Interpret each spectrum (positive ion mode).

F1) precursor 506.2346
• 129.1022 → 46,
• 136.0758 → 198 <C8H10NO+>,
• 178.0863 → 39,
• 187.1078 → 41 <C8H15N2O3+>,
• 214.0863 → 42 <C13H12NO2+>,
• 227.1028 → 101 <C10H15N2O4+>,
• 229.1550 → 202 <C11H21N2O3+>,
• 231.1711 → 46 <C11H23N2O3+>,
• 232.1183 → 58 <C10H18NO5+>,
• 239.1032 → 39,
• 260.0920 → 161 <C14H14NO4+>,
• 261.1449 → 38,
• 277.1186 → 38,
• 280.1183 → 62 <C14H18NO5+>,
• 289.1183 → 64,
• 317.1134 → 105,
• 325.1396 → 95 <C15H21N2O6+>,
• 343.1714 → 42 <C12H27N2O9+>,
• 344.1818 → 136 <C15H26N3O6+>,
• 345.1450 → 115 <C18H21N2O5+>,
• 347.1241 → 71,
• 353.1346 → 58,
• 358.1796 → 43,
• 422.1922 → 630 <C20H28N3O7+ (loss of CH8O4)>,
• 423.1553 → 907,
• 423.1961 → 78,
• 434.1922 → 210 <C21H28N3O7+ (loss of H8O4)>,
• 441.2352 → 62,
• 452.2027 → 187 <C21H30N3O8+ (loss of 3 H2O)>,
• 453.1660 → 206,
• 470.2136 → 1000 <C21H32N3O9+ (loss of 2 H2O)>,
• 471.1766 → 251,
• 471.2166 → 155,
• 488.2238 → 60 <C21H34N3O10+ (loss of H2O)>,
• 489.1851 → 41,
• 506.2362 → 274 <C21H36N3O11+ precursor>
Which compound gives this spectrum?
Ion C21H36N3O11+, likely [M+H]+ of C21H35N3O11; structure open. Retention time: 49 s.

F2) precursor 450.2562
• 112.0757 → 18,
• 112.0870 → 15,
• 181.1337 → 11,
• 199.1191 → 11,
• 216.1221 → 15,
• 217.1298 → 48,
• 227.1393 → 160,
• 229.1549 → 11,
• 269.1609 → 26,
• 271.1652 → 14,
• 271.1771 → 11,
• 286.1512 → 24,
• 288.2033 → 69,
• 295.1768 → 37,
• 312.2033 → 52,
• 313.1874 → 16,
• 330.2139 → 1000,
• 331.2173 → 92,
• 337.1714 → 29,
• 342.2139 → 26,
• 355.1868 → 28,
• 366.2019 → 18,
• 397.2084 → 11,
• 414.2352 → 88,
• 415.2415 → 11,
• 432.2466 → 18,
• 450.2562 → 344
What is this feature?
No confident match or formula. Retention time: 47 s.

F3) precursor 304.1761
• 101.0711 → 22 <C4H9N2O+>,
• 102.0550 → 18,
• 110.0714 → 39 <C5H8N3+>,
• 112.1122 → 21 <C7H14N+>,
• 114.0551 → 19,
• 116.0707 → 21,
• 120.0658 → 18,
• 120.0809 → 32,
• 127.0503 → 72 <C5H7N2O2+>,
• 128.1071 → 83 <C7H14NO+>,
• 129.1024 → 58,
• 132.1021 → 207 <C6H14NO2+>,
• 143.1181 → 59 <C7H15N2O+>,
• 145.0609 → 111,
• 145.0973 → 56 <C6H13N2O2+>,
• 156.0769 → 24 <C6H10N3O2+>,
• 156.1022 → 74 <C8H14NO2+>,
• 158.1178 → 24 <C8H16NO2+>,
• 173.0559 → 126,
• 173.0922 → 40,
• 175.1190 → 20,
• 186.1685 → 26,
• 187.1443 → 276 <C9H19N2O2+>,
• 189.1235 → 78,
• 200.1839 → 35,
• 211.1080 → 32,
• 215.1396 → 36,
• 217.1339 → 34 <C13H17N2O+ (loss of C2H5N3O)>,
• 240.1346 → 165,
• 244.1448 → 57 <C14H18N3O+ (loss of CH4N2O)>,
• 245.1288 → 529 <C14H17N2O2+ (loss of CH5N3)>,
• 246.1325 → 35,
• 262.1560 → 16,
• 285.1816 → 28,
• 287.1505 → 174 <C15H19N4O2+ (loss of NH3)>,
• 304.1771 → 1000 <C15H22N5O2+ precursor>
Best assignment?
[M+H]+ of C15H21N5O2; a weak lead is N=C(N)NCCCC1NC(=O)C(Cc2ccccc2)NC1=O or something close to it. Likely class: Carboxylic acids and derivatives. Retention time: 58 s.
Possible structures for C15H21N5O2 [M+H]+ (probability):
N=C(N)NCCCC1NC(=O)C(Cc2ccccc2)NC1=O: 0.60
none of these: 0.40

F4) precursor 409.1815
• 126.0551 → 25,
• 129.1023 → 63,
• 132.1021 → 47 <C6H14NO2+>,
• 136.0759 → 37,
• 150.0551 → 34,
• 166.0864 → 46 <C9H12NO2+>,
• 183.1129 → 24,
• 187.1079 → 42 <C8H15N2O3+>,
• 194.0450 → 26,
• 199.1079 → 83 <C9H15N2O3+>,
• 200.1393 → 21,
• 201.1235 → 56 <C9H17N2O3+>,
• 207.1240 → 24,
• 210.1126 → 40 <C11H16NO3+>,
• 211.1080 → 23,
• 212.0919 → 134 <C10H14NO4+>,
• 227.1028 → 56 <C10H15N2O4+>,
• 229.1186 → 185 <C10H17N2O4+>,
• 230.1224 → 33,
• 246.1453 → 41,
• 247.1291 → 70 <C10H19N2O5+>,
• 247.1446 → 39,
• 271.1291 → 67 <C12H19N2O5+>,
• 279.1342 → 54 <C14H19N2O4+>,
• 281.1498 → 48 <C14H21N2O4+>,
• 288.1557 → 49,
• 293.1132 → 25,
• 293.1495 → 31,
• 307.1294 → 67 <C15H19N2O5+>,
• 309.1445 → 30,
• 311.1605 → 119 <C15H23N2O5+ (loss of CH6O5)>,
• 325.1397 → 1000 <C15H21N2O6+ (loss of CH8O4)>,
• 326.1432 → 109,
• 337.1393 → 25,
• 355.1504 → 109 <C16H23N2O7+ (loss of 3 H2O)>,
• 373.1618 → 124 <C16H25N2O8+ (loss of 2 H2O)>
Identity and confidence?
Ion C16H29N2O10+, likely [M+H]+ of C16H28N2O10; structure open. Retention time: 57 s.

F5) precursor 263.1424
• 101.0602 → 16,
• 102.0553 → 19,
• 104.0530 → 76 <C4H10NS+>,
• 110.0715 → 26,
• 120.0809 → 95,
• 124.1122 → 11,
• 129.0549 → 11,
• 129.1023 → 58,
• 130.0500 → 35,
• 130.0865 → 12,
• 132.1021 → 50 <C6H14NO2+>,
• 133.0318 → 133 <C5H9O2S+>,
• 133.1055 → 21,
• 148.0603 → 12,
• 150.0585 → 1000 <C5H12NO2S+>,
• 151.0618 → 27,
• 166.0865 → 157 <C9H12NO2+ (loss of C2H11NOS)>,
• 167.0818 → 45 <C8H11N2O2+ (loss of C3H12OS)>,
• 168.0850 → 16,
• 169.0861 → 25,
• 169.1337 → 127 <C9H17N2O+ (loss of C2H6O2S)>,
• 175.1189 → 15,
• 177.1025 → 96 <C10H13N2O+ (loss of CH10O2S)>,
• 195.0767 → 43,
• 196.0794 → 19,
• 198.9851 → 11,
• 215.1392 → 55 <C10H19N2O3+ (loss of CH4S)>,
• 216.1226 → 16,
• 216.1420 → 13,
• 216.9956 → 13,
• 217.1373 → 82 <C10H21N2OS+ (loss of CH2O2)>,
• 223.1078 → 60,
• 235.0706 → 19,
• 245.0917 → 13,
• 245.1204 → 15,
• 263.1413 → 286 <C11H23N2O3S+ precursor>
What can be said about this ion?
[M+H]+ of C11H22N2O3S; a weak lead is H-Ile-Met-OH, CCC(C)C(N)C(=O)NC(CCSC)C(=O)O or something close to it. Likely class: Carboxylic acids and derivatives. Retention time: 59 s.

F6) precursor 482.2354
• 102.0551 → 34,
• 110.0714 → 59 <C5H8N3+>,
• 120.0657 → 72,
• 128.1072 → 45 <C7H14NO+>,
• 129.1021 → 42,
• 156.0767 → 84 <C6H10N3O2+>,
• 173.1287 → 723 <C8H17N2O2+>,
• 197.1287 → 210 <C10H17N2O2+>,
• 201.1235 → 419 <C9H17N2O3+>,
• 204.0867 → 29,
• 210.0913 → 76 <C14H12NO+>,
• 215.1394 → 1000 <C10H19N2O3+>,
• 216.1430 → 60,
• 225.1236 → 162 <C11H17N2O3+>,
• 229.1550 → 95 <C11H21N2O3+>,
• 233.1499 → 90 <C10H21N2O4+>,
• 240.1021 → 53 <C15H14NO2+>,
• 243.1343 → 339 <C11H19N2O4+>,
• 244.1375 → 28,
• 251.1390 → 148 <C13H19N2O3+>,
• 258.1129 → 71 <C15H16NO3+>,
• 263.1391 → 40 <C14H19N2O3+>,
• 276.1231 → 47,
• 279.1340 → 72,
• 281.1497 → 92,
• 299.1605 → 327 <C14H23N2O5+>,
• 302.1714 → 70 <C13H24N3O5+>,
• 303.0981 → 66,
• 309.1450 → 28,
• 317.1707 → 51 <C14H25N2O6+>,
• 320.1812 → 28,
• 326.1712 → 59,
• 362.1918 → 29,
• 398.1938 → 71 <C18H28N3O7+ (loss of CH8O4)>,
• 428.1461 → 54,
• 446.1558 → 84
What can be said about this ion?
Best ion formula, uncertain: C19H36N3O11+. Retention time: 47 s.

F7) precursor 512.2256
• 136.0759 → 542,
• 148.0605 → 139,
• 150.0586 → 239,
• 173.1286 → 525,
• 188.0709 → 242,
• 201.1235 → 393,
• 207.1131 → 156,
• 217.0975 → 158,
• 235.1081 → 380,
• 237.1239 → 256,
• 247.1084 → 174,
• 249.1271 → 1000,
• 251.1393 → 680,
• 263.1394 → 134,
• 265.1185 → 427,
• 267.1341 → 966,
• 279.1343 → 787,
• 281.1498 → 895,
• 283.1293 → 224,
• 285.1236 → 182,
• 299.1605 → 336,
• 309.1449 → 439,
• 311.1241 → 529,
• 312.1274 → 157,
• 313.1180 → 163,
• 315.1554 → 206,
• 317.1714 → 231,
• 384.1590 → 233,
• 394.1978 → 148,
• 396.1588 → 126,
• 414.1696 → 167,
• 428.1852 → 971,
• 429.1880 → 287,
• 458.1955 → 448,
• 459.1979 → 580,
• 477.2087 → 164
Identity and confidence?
Mass differences fit 3 H2O to 458.1955. Small ions: 173.1286 C8H17N2O2+, 148.0605 C5H10NO4+, 136.0759 C8H10NO+. Retention time: 61 s.

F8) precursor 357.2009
• 110.0714 → 92,
• 116.0707 → 128 <C5H10NO2+>,
• 129.1023 → 172,
• 130.0499 → 54 <C5H8NO3+>,
• 133.0609 → 225 <C4H9N2O3+>,
• 138.1027 → 83,
• 147.0766 → 105 <C5H11N2O3+>,
• 147.1130 → 47 <C6H15N2O2+>,
• 150.0915 → 140 <C9H12NO+>,
• 164.1071 → 165 <C10H14NO+>,
• 183.1494 → 258 <C10H19N2O+>,
• 187.1082 → 63 <C8H15N2O3+>,
• 196.0970 → 72 <C10H14NO3+>,
• 196.1334 → 69 <C11H18NO2+>,
• 197.1285 → 97 <C10H17N2O2+>,
• 199.1079 → 60 <C9H15N2O3+>,
• 204.1499 → 73,
• 209.0921 → 83 <C10H13N2O3+>,
• 210.1128 → 69 <C11H16NO3+>,
• 211.1441 → 104 <C11H19N2O2+>,
• 212.1283 → 56 <C11H18NO3+>,
• 215.1393 → 101 <C10H19N2O3+>,
• 222.1601 → 90,
• 226.1184 → 70,
• 227.1032 → 78 <C10H15N2O4+>,
• 232.1447 → 602,
• 233.1482 → 209,
• 243.1338 → 91 <C11H19N2O4+>,
• 244.1295 → 59,
• 263.1758 → 183 <C15H23N2O2+ (loss of C2H6O4)>,
• 276.1345 → 145,
• 277.1385 → 65,
• 309.1812 → 1000 <C16H25N2O4+ (loss of CH4O2)>,
• 310.1845 → 108,
• 338.1352 → 68,
• 339.1907 → 85 <C17H27N2O5+ (loss of H2O)>
What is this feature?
Best ion formula, uncertain: C17H29N2O6+. This scan alone may not settle the call. Retention time: 63 s.

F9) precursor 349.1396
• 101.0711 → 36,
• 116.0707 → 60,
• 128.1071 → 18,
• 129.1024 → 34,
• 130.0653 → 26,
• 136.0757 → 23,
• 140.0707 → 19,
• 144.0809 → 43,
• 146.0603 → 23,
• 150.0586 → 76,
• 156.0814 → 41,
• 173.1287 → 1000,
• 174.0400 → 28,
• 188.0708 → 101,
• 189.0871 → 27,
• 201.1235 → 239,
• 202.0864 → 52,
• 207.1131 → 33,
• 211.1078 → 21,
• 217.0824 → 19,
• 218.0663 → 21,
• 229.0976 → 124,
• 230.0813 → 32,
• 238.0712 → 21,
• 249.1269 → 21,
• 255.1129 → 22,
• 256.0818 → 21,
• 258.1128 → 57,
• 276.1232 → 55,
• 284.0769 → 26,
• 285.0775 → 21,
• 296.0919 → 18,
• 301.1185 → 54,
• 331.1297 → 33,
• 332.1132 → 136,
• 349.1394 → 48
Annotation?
Ion formula C17H21N2O6+; adduct and structure open. Retention time: 51 s.

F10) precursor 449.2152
• 110.0713 → 29 <C5H8N3+>,
• 112.0870 → 16,
• 116.0706 → 24,
• 129.1024 → 93,
• 132.1020 → 20,
• 136.0758 → 54 <C8H10NO+>,
• 156.0770 → 23,
• 165.0547 → 16,
• 182.0814 → 61 <C9H12NO3+>,
• 209.0923 → 60 <C10H13N2O3+>,
• 211.1080 → 15,
• 221.1289 → 27,
• 226.1189 → 19,
• 227.1390 → 31 <C11H19N2O3+>,
• 240.1457 → 31 <C10H18N5O2+>,
• 249.1236 → 53 <C13H17N2O3+>,
• 251.1148 → 50 <C11H15N4O3+>,
• 251.1396 → 19,
• 261.1239 → 23,
• 268.1409 → 152 <C11H18N5O3+>,
• 269.1241 → 18,
• 269.1494 → 30 <C13H21N2O4+>,
• 279.1342 → 35 <C14H19N2O4+>,
• 286.1513 → 705 <C11H20N5O4+>,
• 287.1553 → 31,
• 288.2035 → 18,
• 297.1445 → 20,
• 330.2140 → 211,
• 364.1871 → 78 <C18H26N3O5+ (loss of C2H3N3O)>,
• 365.1899 → 30,
• 366.2029 → 30 <C18H28N3O5+ (loss of C2HN3O)>,
• 378.2024 → 19,
• 395.2021 → 18,
• 412.2092 → 16,
• 415.1623 → 23,
• 449.2148 → 1000 <C20H29N6O6+ precursor>
Identity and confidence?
Ion C20H29N6O6+, likely [M+H]+ of C20H28N6O6; structure open. Retention time: 55 s.

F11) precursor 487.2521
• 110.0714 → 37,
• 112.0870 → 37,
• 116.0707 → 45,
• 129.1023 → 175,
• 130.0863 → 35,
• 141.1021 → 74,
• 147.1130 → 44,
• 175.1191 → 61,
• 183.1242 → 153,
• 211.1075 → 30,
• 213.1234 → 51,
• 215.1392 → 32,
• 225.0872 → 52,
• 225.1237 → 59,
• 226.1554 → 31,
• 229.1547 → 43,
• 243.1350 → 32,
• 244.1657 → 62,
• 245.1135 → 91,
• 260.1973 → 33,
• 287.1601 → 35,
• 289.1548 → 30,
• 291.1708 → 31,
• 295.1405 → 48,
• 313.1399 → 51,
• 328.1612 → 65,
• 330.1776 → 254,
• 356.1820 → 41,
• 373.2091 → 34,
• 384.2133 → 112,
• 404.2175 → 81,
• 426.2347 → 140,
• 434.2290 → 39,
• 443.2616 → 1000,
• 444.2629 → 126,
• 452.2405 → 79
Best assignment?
Mass differences fit CO2 to 443.2616. Small ions: 141.1021 C7H13N2O+. Retention time: 54 s.

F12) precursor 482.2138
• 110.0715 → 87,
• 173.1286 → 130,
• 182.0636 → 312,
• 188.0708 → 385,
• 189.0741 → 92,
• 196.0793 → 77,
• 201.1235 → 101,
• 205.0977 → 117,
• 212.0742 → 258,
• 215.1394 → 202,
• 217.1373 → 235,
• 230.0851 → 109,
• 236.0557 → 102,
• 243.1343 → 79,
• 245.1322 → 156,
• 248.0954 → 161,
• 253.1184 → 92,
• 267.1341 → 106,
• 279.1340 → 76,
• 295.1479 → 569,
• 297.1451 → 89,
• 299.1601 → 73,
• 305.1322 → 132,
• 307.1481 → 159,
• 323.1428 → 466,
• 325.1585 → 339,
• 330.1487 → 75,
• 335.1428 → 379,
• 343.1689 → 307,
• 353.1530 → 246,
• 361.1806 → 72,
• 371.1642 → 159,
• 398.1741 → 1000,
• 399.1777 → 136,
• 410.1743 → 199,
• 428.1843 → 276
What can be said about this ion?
Best ion formula, uncertain: C22H32N3O9+. Another ion of the same compound would help confirm this. Retention time: 62 s.

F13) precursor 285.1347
• 110.0714 → 146 <C5H8N3+>,
• 116.0707 → 33 <C5H10NO2+>,
• 120.0809 → 62,
• 127.0867 → 26 <C6H11N2O+>,
• 128.0707 → 5,
• 129.1024 → 23,
• 134.0965 → 7 <C9H12N+>,
• 136.0758 → 13 <C8H10NO+>,
• 138.0665 → 11 <C6H8N3O+>,
• 143.1180 → 10,
• 155.0817 → 19 <C7H11N2O2+>,
• 156.0769 → 8 <C6H10N3O2+>,
• 166.0613 → 104 <C7H8N3O2+>,
• 169.1336 → 9,
• 173.0919 → 6,
• 183.1495 → 20,
• 197.0920 → 8,
• 197.1281 → 6,
• 211.1080 → 11,
• 211.1442 → 6,
• 212.1184 → 117 <C13H14N3+ (loss of C2H3NO2)>,
• 213.1221 → 7,
• 224.1185 → 5,
• 229.1551 → 7,
• 239.1493 → 8,
• 240.0871 → 14,
• 240.1132 → 19 <C14H14N3O+ (loss of CH3NO)>,
• 244.9512 → 20,
• 257.1399 → 151 <C14H17N4O+ (loss of CO)>,
• 258.1434 → 10,
• 266.1389 → 28,
• 267.1430 → 8,
• 268.1084 → 69 <C15H14N3O2+ (loss of NH3)>,
• 269.1112 → 6,
• 285.1348 → 1000 <C15H17N4O2+ precursor>
Which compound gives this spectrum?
[M+H]+ of C15H16N4O2; a weak lead is CYCLO(-HIS-PHE), O=C1NC(Cc2cnc[nH]2)C(=O)NC1Cc1ccccc1 or something close to it. Likely class: Carboxylic acids and derivatives. Retention time: 54 s.
Possible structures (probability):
CYCLO(-HIS-PHE), O=C1NC(Cc2cnc[nH]2)C(=O)NC1Cc1ccccc1 as [M+H]+: 0.63
Phe-his, NC(Cc1ccccc1)C(=O)NC(Cc1cnc[nH]1)C(=O)O as [M+H-H2O]+: 0.07
none of these: 0.30

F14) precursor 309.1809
• 102.0550 → 106 <C4H8NO2+>,
• 110.0601 → 88 <C6H8NO+>,
• 110.0714 → 169,
• 120.0809 → 224,
• 127.0391 → 173 <C6H7O3+>,
• 128.0707 → 413 <C6H10NO2+>,
• 129.1024 → 458,
• 130.0501 → 157 <C5H8NO3+>,
• 130.0864 → 278 <C6H12NO2+>,
• 132.1019 → 72 <C6H14NO2+>,
• 136.0759 → 144 <C8H10NO+>,
• 147.1129 → 208 <C6H15N2O2+>,
• 148.0606 → 337 <C5H10NO4+>,
• 150.0915 → 280 <C9H12NO+>,
• 160.0606 → 163 <C6H10NO4+>,
• 164.0708 → 78 <C9H10NO2+>,
• 164.1071 → 299 <C10H14NO+>,
• 166.0864 → 196 <C9H12NO2+>,
• 182.0812 → 90 <C9H12NO3+>,
• 195.0742 → 88,
• 207.1132 → 179 <C11H15N2O2+>,
• 210.0763 → 236 <C10H12NO4+ (loss of C6H13N)>,
• 225.1237 → 609 <C11H17N2O3+ (loss of C5H8O)>,
• 226.0712 → 449,
• 246.0975 → 141,
• 256.0814 → 74,
• 256.1177 → 79,
• 263.1761 → 174 <C15H23N2O2+ (loss of CH2O2)>,
• 264.1230 → 241 <C14H18NO4+ (loss of C2H7N)>,
• 272.1494 → 81,
• 273.1449 → 432,
• 274.0924 → 601,
• 291.1555 → 206,
• 292.1029 → 1000,
• 292.1185 → 245,
• 309.1813 → 695 <C16H25N2O4+ precursor>
What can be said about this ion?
Best ion formula, uncertain: C16H25N2O4+. This scan alone may not settle the call. Retention time: 49 s.

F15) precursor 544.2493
• 129.1023 → 149,
• 136.0758 → 51 <C8H10NO+>,
• 173.1288 → 167 <C8H17N2O2+>,
• 182.0814 → 140 <C9H12NO3+>,
• 183.1131 → 58 <C9H15N2O2+>,
• 197.1287 → 69 <C10H17N2O2+>,
• 201.1236 → 154 <C9H17N2O3+>,
• 207.1128 → 85 <C11H15N2O2+>,
• 217.0975 → 58 <C12H13N2O2+>,
• 218.1022 → 50 <C9H16NO5+>,
• 225.1240 → 74 <C11H17N2O3+>,
• 235.1080 → 175 <C12H15N2O3+>,
• 237.1236 → 124 <C12H17N2O3+>,
• 243.1342 → 48 <C11H19N2O4+>,
• 247.1080 → 175 <C13H15N2O3+>,
• 251.1393 → 447 <C13H19N2O3+>,
• 255.1342 → 92 <C12H19N2O4+>,
• 263.1396 → 71 <C14H19N2O3+>,
• 265.1187 → 300 <C13H17N2O4+>,
• 267.1342 → 63 <C13H19N2O4+>,
• 279.1342 → 510 <C14H19N2O4+>,
• 281.1499 → 1000 <C14H21N2O4+>,
• 282.1529 → 61,
• 283.1289 → 104 <C13H19N2O5+>,
• 297.1449 → 153 <C14H21N2O5+>,
• 299.1606 → 229 <C14H23N2O5+>,
• 309.1448 → 286 <C15H21N2O5+>,
• 317.1709 → 174 <C14H25N2O6+>,
• 327.1549 → 122 <C15H23N2O6+>,
• 345.1660 → 85 <C15H25N2O7+>,
• 416.1817 → 119 <C21H26N3O6+>,
• 428.1822 → 75 <C22H26N3O6+>,
• 446.1922 → 104 <C22H28N3O7+ (loss of C2H10O4)>,
• 460.2084 → 385 <C23H30N3O7+ (loss of CH8O4)>,
• 461.2101 → 64,
• 490.2195 → 115 <C24H32N3O8+ (loss of 3 H2O)>
What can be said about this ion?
Best ion formula, uncertain: C24H38N3O11+. Retention time: 59 s.

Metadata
Sample origin: Chitinophaga sp. CF118
Mass spectrometer: Q Exactive
Run details: strain: Chitinophaga sp. CF118; medium: R2A; extract: methanol-water (1:1); material: culture supernatant; method: C18 reverse phase, positive mode, Q Exactive
Study: Populus trees 153 microbial isolates
Tags: Populus tree, Plant-microbiome
